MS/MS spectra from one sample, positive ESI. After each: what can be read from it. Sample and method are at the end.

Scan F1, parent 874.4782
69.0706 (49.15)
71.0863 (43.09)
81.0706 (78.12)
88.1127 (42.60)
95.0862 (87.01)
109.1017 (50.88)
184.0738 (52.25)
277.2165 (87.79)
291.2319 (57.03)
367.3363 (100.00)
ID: Small ions: 109.1017 C8H13+, 95.0862 C7H11+, 88.1127 C5H14N+, 81.0706 C6H9+, 71.0863 C5H11+, 69.0706 C5H9+. Formula: undetermined. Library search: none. Eluted at 906 s.

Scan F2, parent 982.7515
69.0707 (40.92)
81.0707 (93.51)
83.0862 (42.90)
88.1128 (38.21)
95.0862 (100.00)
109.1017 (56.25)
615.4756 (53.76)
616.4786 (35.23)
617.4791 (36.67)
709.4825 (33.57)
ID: Small ions: 109.1017 C8H13+, 95.0862 C7H11+, 88.1128 C5H14N+, 83.0862 C6H11+, 81.0707 C6H9+, 69.0707 C5H9+. Formula: undetermined. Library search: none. Eluted at 906 s.

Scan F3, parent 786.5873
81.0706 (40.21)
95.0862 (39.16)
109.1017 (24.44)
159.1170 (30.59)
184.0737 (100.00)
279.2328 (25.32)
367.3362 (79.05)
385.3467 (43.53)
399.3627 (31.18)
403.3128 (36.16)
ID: Small ions: 109.1017 C8H13+, 95.0862 C7H11+, 81.0706 C6H9+. Formula: undetermined. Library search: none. Eluted at 907 s.

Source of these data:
Organism: Homo sapiens
Mass spectrometer: Q-Exactive
Preparation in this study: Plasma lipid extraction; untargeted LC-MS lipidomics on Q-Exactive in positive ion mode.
Clinical group: normal control
Method: positive mode LC-MS, Q-Exactive
Material: plasma
Project: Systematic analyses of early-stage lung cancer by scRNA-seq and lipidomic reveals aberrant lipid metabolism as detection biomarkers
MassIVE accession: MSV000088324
